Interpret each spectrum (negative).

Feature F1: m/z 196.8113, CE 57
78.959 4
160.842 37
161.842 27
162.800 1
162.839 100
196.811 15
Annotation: Likely inorganic or metal-containing ion. (p = 0.80). Retention time: 422 s.

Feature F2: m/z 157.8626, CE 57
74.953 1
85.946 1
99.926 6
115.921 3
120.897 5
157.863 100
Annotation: Likely inorganic or metal-containing ion. (p = 0.65). Retention time: 423 s.

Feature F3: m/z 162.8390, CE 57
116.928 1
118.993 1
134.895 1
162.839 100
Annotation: Likely inorganic or metal-containing ion. This scan alone may not settle the call. (p = 0.78). Retention time: 423 s.

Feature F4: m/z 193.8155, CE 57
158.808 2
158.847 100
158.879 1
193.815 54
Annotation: Likely inorganic or metal-containing ion. This scan alone may not settle the call. (p = 0.78). Retention time: 424 s.

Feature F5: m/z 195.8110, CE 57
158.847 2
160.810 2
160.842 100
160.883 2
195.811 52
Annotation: Likely inorganic or metal-containing ion. (p = 0.80). Retention time: 425 s.

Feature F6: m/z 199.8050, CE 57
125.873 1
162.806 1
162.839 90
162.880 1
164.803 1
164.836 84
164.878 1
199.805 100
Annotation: Likely inorganic or metal-containing ion. This scan alone may not settle the call. (p = 0.78). Retention time: 426 s.

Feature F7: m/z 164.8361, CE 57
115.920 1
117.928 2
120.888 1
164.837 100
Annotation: Likely inorganic or metal-containing ion. This scan alone may not settle the call. (p = 0.78). Retention time: 426 s.

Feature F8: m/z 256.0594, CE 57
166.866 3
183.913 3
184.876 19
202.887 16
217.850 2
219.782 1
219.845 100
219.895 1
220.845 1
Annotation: Likely inorganic or metal-containing ion. (p = 0.80) The spectrum may be mixed. Retention time: 426 s.

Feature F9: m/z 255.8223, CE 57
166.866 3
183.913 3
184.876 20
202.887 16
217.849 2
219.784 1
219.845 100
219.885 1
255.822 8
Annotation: Likely inorganic or metal-containing ion. (p = 0.80). Retention time: 427 s.

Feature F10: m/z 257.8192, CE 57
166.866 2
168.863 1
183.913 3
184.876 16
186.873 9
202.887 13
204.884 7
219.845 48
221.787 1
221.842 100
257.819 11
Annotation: Likely inorganic or metal-containing ion. (p = 0.80). Retention time: 427 s.

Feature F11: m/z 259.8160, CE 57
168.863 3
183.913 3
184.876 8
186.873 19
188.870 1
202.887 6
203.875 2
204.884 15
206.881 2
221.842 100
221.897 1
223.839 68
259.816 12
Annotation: Likely inorganic or metal-containing ion. (p = 0.80). Retention time: 427 s.

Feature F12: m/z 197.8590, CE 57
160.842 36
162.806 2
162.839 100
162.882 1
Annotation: Likely inorganic or metal-containing ion. This scan alone may not settle the call. (p = 0.78) The spectrum may be mixed. Retention time: 428 s.

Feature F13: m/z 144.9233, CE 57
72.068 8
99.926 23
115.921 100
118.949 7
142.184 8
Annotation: Likely inorganic or metal-containing ion. (p = 0.80). Retention time: 428 s.

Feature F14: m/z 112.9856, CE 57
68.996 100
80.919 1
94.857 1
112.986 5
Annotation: [M-H]- of C2HF3O2; best candidate, uncertain: Trifluoroacetic acid, O=C(O)C(F)(F)F. Likely class: Carboxylic acids and derivatives. (p = 0.55). Retention time: 428 s.
Possible structures for C2HF3O2 [M-H]- (probability): Trifluoroacetic acid, O=C(O)C(F)(F)F 0.55; 2,2-difluoro-2-hydroxyacetyl fluoride, O=C(F)C(O)(F)F 0.10; difluoromethyl carbonofluoridate, O=C(F)OC(F)F 0.04; other 0.31
Peaks: 112.986 C2F3O2- (precursor); 68.996 CF3- loss of CO2

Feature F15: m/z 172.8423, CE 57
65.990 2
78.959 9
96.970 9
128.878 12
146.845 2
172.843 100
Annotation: Likely inorganic or metal-containing ion. (p = 0.80). Retention time: 428 s.

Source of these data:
Sample origin: Homo sapiens; Rickettsia parkeri
MS platform: Thermo Q Exactive HF hybrid Orbitrap
Time: 4 days
Strain: A549
Treatment: Rickettsia parkeri infection
Material: A549 cells
Sample metadata: genotype: Rickettsia parkeri & human
Dataset: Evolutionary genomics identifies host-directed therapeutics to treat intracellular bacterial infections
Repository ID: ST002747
